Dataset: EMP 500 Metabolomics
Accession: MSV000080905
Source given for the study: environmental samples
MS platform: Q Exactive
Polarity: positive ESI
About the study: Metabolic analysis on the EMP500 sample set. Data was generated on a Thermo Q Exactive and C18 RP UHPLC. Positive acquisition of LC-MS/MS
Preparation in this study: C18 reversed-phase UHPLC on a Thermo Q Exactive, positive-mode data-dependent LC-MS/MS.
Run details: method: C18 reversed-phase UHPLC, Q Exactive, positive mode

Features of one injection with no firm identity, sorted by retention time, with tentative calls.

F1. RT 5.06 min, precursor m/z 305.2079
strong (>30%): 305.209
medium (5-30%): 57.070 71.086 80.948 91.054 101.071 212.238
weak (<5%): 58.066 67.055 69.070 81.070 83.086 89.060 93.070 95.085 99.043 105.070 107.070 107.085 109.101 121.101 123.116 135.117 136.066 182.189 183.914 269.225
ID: Best ion formula, uncertain: C17H30NaO3+. This ion alone may not settle the call. Estimated probability 0.76.
Annotated peaks: 57.070 = C4H9+; 67.055 = C5H7+; 69.070 = C5H9+; 71.086 = C5H11+; 81.070 = C6H9+; 83.086 = C6H11+; 91.054 = C7H7+; 93.070 = C7H9+; 95.085 = C7H11+; 105.070 = C8H9+; 107.070 = C4H11O3+ (C13H19Na lost); 107.085 = C8H11+ (C9H19NaO3 lost); 109.101 = C8H13+ (C9H17NaO3 lost); 121.101 = C9H13+ (C8H17NaO3 lost); 123.116 = C9H15+ (C8H15NaO3 lost); 135.117 = C10H15+ (C7H15NaO3 lost); 305.209 = precursor

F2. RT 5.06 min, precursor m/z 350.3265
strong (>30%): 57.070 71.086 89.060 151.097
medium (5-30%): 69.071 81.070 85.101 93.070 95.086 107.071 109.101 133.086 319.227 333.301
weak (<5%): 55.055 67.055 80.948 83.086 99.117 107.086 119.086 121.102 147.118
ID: [M+NH4]+ of C19H40O4; a weak lead is 2-[2-(2-tridecoxyethoxy)ethoxy]ethanol, CCCCCCCCCCCCCOCCOCCOCCO or something close to it. Likely class: Organooxygen compounds. Estimated probability 0.57.
Annotated peaks: 57.070 = C4H9+; 69.071 = C5H9+; 71.086 = C5H11+; 81.070 = C6H9+; 85.101 = C6H13+; 93.070 = C7H9+; 95.086 = C7H11+; 107.071 = C4H11O3+; 109.101 = C8H13+; 121.102 = C9H13+; 151.097 = C6H15O4+ (C13H29N lost); 333.301 = C19H41O4+ (NH3 lost)
Possible structures for C19H40O4 [M+NH4]+ (probability): 57% 2-[2-(2-tridecoxyethoxy)ethoxy]ethanol, CCCCCCCCCCCCCOCCOCCOCCO; 7% 2-[2-[2-(11-methyldodecoxy)ethoxy]ethoxy]ethanol, CC(C)CCCCCCCCCCOCCOCCOCCO; 36% other

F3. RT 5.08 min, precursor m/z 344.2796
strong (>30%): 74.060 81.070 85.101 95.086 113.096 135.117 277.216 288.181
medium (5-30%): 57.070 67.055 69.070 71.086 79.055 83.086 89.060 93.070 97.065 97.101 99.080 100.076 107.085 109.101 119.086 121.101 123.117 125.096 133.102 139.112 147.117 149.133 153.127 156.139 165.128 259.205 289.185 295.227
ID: Composition C19H38NO4+; not identified further. Estimated probability 0.99.
Annotated peaks: 57.070 = C4H9+; 67.055 = C5H7+; 69.070 = C5H9+; 71.086 = C5H11+; 79.055 = C6H7+; 81.070 = C6H9+; 83.086 = C6H11+; 85.101 = C6H13+; 93.070 = C7H9+; 95.086 = C7H11+; 97.065 = C6H9O+; 97.101 = C7H13+; 99.080 = C6H11O+; 107.085 = C8H11+; 109.101 = C8H13+; 113.096 = C7H13O+; 119.086 = C9H11+; 121.101 = C9H13+; 123.117 = C9H15+; 125.096 = C8H13O+; 133.102 = C10H13+; 135.117 = C10H15+; 139.112 = C9H15O+; 147.117 = C11H15+ (C8H23NO4 lost); 149.133 = C11H17+ (C8H21NO4 lost); 153.127 = C10H17O+ (C9H21NO3 lost); 156.139 = C9H18NO+ (C10H20O3 lost); 165.128 = C11H17O+ (C8H21NO3 lost); 259.205 = C18H27O+ (CH11NO3 lost); 277.216 = C18H29O2+ (CH9NO2 lost); 295.227 = C18H31O3+ (CH7NO lost)

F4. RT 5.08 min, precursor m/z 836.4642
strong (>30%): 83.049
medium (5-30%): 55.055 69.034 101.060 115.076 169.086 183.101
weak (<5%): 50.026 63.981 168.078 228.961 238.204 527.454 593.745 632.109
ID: Fragments with one fitting formula: 101.060 C5H9O2+, 69.034 C4H5O+, 55.055 C4H7+. Formula: undetermined. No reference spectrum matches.

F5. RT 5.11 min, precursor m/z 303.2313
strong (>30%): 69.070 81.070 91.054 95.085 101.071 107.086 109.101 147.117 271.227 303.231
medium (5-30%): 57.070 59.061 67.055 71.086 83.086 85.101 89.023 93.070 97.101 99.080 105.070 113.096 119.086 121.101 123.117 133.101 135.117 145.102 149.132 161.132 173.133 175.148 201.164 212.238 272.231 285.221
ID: Composition C20H31O2+; not identified further. Estimated probability 1.00.
Annotated peaks: 57.070 = C4H9+; 67.055 = C5H7+; 69.070 = C5H9+; 71.086 = C5H11+; 81.070 = C6H9+; 83.086 = C6H11+; 85.101 = C6H13+; 91.054 = C7H7+; 93.070 = C7H9+; 95.085 = C7H11+; 97.101 = C7H13+; 99.080 = C6H11O+; 105.070 = C8H9+ (C12H22O2 lost); 107.086 = C8H11+ (C12H20O2 lost); 109.101 = C8H13+ (C12H18O2 lost); 113.096 = C7H13O+ (C13H18O lost); 119.086 = C9H11+ (C11H20O2 lost); 121.101 = C9H13+ (C11H18O2 lost); 123.117 = C9H15+ (C11H16O2 lost); 133.101 = C10H13+ (C10H18O2 lost); 135.117 = C10H15+ (C10H16O2 lost); 145.102 = C11H13+ (C9H18O2 lost); 147.117 = C11H15+ (C9H16O2 lost); 149.132 = C11H17+ (C9H14O2 lost); 161.132 = C12H17+ (C8H14O2 lost); 173.133 = C13H17+ (C7H14O2 lost); 175.148 = C13H19+ (C7H12O2 lost); 201.164 = C15H21+ (C5H10O2 lost); 285.221 = C20H29O+ (H2O lost); 303.231 = precursor

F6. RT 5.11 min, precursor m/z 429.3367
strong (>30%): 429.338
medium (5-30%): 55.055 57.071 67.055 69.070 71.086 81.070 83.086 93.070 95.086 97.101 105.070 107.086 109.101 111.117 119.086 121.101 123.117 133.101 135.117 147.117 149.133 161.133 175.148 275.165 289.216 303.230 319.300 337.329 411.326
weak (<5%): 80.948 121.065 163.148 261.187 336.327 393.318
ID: Composition C28H45O3+; not identified further. A better scan would help confirm this. Estimated probability 0.96.
Annotated peaks: 55.055 = C4H7+; 57.071 = C4H9+; 67.055 = C5H7+; 69.070 = C5H9+; 71.086 = C5H11+; 81.070 = C6H9+; 83.086 = C6H11+; 93.070 = C7H9+; 95.086 = C7H11+; 97.101 = C7H13+; 105.070 = C8H9+; 107.086 = C8H11+; 109.101 = C8H13+; 111.117 = C8H15+; 119.086 = C9H11+; 121.065 = C8H9O+; 121.101 = C9H13+; 123.117 = C9H15+; 133.101 = C10H13+; 135.117 = C10H15+; 147.117 = C11H15+; 149.133 = C11H17+; 161.133 = C12H17+; 163.148 = C12H19+; 175.148 = C13H19+; 275.165 = C17H23O3+ (C11H22 lost); 289.216 = C19H29O2+ (C9H16O lost); 303.230 = C20H31O2+ (C8H14O lost); 319.300 = C22H39O+ (C6H6O2 lost); 393.318 = C28H41O+ (2 H2O lost); 411.326 = C28H43O2+ (H2O lost); 429.338 = precursor

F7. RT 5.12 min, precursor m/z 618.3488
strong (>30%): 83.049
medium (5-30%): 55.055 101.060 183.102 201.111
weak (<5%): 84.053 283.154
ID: Likely formula C30H48O12 ([M+NH4]+, ion C30H52NO12+). This ion alone may not settle the call. Estimated probability 0.76.
Annotated peaks: 55.055 = C4H7+; 83.049 = C5H7O+; 101.060 = C5H9O2+; 183.102 = C10H15O3+; 201.111 = C10H17O4+

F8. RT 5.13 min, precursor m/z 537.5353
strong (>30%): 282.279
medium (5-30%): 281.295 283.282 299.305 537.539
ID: [M+H]+ of C34H68N2O2; a weak lead is N-[2-(hexadecanoylamino)ethyl]hexadecanamide, CCCCCCCCCCCCCCCC(=O)NCCNC(=O)CCCCCCCCCCCCCCC or something close to it. Likely class: Fatty Acyls. Estimated probability 0.68.
Annotated peaks: 281.295 = C18H37N2+; 282.279 = C18H36NO+; 299.305 = C18H39N2O+; 537.539 = precursor
Possible structures for C34H68N2O2 [M+H]+ (probability): 68% N-[2-(hexadecanoylamino)ethyl]hexadecanamide, CCCCCCCCCCCCCCCC(=O)NCCNC(=O)CCCCCCCCCCCCCCC; 32% other

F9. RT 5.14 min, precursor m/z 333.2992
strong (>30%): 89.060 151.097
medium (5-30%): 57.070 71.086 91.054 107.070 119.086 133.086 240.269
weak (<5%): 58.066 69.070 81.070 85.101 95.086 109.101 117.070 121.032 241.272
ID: [M+H]+ of C19H40O4; a weak lead is 2-[2-(2-tridecoxyethoxy)ethoxy]ethanol, CCCCCCCCCCCCCOCCOCCOCCO or something close to it. Likely class: Organooxygen compounds. Estimated probability 0.60.
Annotated peaks: 57.070 = C4H9+; 71.086 = C5H11+; 91.054 = C7H7+; 95.086 = C7H11+; 107.070 = C4H11O3+; 119.086 = C9H11+; 151.097 = C6H15O4+ (C13H26 lost)
Possible structures for C19H40O4 [M+H]+ (probability): 60% 2-[2-(2-tridecoxyethoxy)ethoxy]ethanol, CCCCCCCCCCCCCOCCOCCOCCO; 4% 2-[2-[2-(11-methyldodecoxy)ethoxy]ethoxy]ethanol, CC(C)CCCCCCCCCCOCCOCCOCCO; 36% other

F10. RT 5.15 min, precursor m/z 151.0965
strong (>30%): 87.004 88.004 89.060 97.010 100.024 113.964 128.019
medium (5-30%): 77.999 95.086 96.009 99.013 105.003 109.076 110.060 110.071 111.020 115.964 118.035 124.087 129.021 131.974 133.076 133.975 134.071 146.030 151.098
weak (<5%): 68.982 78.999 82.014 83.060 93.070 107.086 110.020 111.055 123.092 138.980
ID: Composition C6H15O4+; not identified further. Much of the strong signal is not assigned to this ion.

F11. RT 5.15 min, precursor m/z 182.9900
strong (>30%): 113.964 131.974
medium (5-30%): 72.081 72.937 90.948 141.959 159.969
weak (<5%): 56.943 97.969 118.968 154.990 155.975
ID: Likely inorganic or metal-containing ion. Estimated probability 0.80.

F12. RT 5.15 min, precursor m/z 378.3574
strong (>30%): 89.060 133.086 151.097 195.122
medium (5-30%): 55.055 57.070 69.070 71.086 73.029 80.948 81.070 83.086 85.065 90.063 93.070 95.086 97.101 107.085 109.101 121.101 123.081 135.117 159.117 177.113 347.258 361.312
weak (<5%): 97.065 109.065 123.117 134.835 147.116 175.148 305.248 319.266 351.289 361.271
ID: Best ion formula, uncertain: C21H48NO4+. A better scan would help confirm this. Estimated probability 0.73.
Annotated peaks: 55.055 = C4H7+; 57.070 = C4H9+; 69.070 = C5H9+; 71.086 = C5H11+; 73.029 = C3H5O2+; 81.070 = C6H9+; 83.086 = C6H11+; 85.065 = C5H9O+; 93.070 = C7H9+; 95.086 = C7H11+; 97.065 = C6H9O+; 97.101 = C7H13+; 107.085 = C8H11+; 109.065 = C7H9O+; 109.101 = C8H13+; 121.101 = C9H13+; 123.081 = C8H11O+; 123.117 = C9H15+; 135.117 = C10H15+; 147.116 = C11H15+; 151.097 = C6H15O4+
Possible structures for C21H44O4 [M+NH4]+ (probability): 24% 2-[2-(2-pentadecoxyethoxy)ethoxy]ethanol, CCCCCCCCCCCCCCCOCCOCCOCCO; 5% 1-[2-[2-(2-heptoxyethoxy)ethoxy]ethoxy]octane, CCCCCCCCOCCOCCOCCOCCCCCCC; 71% other

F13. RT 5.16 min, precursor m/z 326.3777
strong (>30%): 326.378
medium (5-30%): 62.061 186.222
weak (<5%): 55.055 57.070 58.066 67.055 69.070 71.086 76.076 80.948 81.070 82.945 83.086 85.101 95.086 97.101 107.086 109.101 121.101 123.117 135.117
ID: Best ion formula, uncertain: C22H48N+. A better scan would help confirm this.

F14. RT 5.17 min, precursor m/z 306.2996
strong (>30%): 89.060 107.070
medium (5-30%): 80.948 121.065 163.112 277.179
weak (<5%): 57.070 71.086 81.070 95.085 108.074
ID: Likely formula C17H36O3 ([M+NH4]+, ion C17H40NO3+). Estimated probability 0.72.
Annotated peaks: 57.070 = C4H9+; 71.086 = C5H11+; 95.085 = C7H11+; 107.070 = C4H11O3+ (C13H29N lost)
Possible structures for C17H36O3 [M+NH4]+ (probability): 39% 2-(2-tridecoxyethoxy)ethanol, CCCCCCCCCCCCCOCCOCCO; 61% other

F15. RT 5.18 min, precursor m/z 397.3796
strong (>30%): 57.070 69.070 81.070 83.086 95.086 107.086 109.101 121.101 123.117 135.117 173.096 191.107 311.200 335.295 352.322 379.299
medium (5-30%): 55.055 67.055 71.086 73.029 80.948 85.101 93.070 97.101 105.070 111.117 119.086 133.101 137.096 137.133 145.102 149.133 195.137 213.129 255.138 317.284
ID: Losses from the precursor: C2H7N to 352.322. Fragments with one fitting formula: 149.133 C11H17+, 145.102 C11H13+, 137.133 C10H17+, 135.117 C10H15+, 133.101 C10H13+, 123.117 C9H15+, 121.101 C9H13+, 119.086 C9H11+, 111.117 C8H15+, 109.101 C8H13+, 107.086 C8H11+, 105.070 C8H9+, 97.101 C7H13+, 95.086 C7H11+, 93.070 C7H9+, 85.101 C6H13+, 83.086 C6H11+, 81.070 C6H9+, 73.029 C3H5O2+, 71.086 C5H11+, 69.070 C5H9+, 67.055 C5H7+, 57.070 C4H9+, 55.055 C4H7+. Formula: undetermined. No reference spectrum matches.

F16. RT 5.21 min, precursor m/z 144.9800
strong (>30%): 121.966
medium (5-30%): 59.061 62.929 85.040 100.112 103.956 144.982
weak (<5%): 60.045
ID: Likely inorganic or metal-containing ion. A better scan would help confirm this. Estimated probability 0.68.
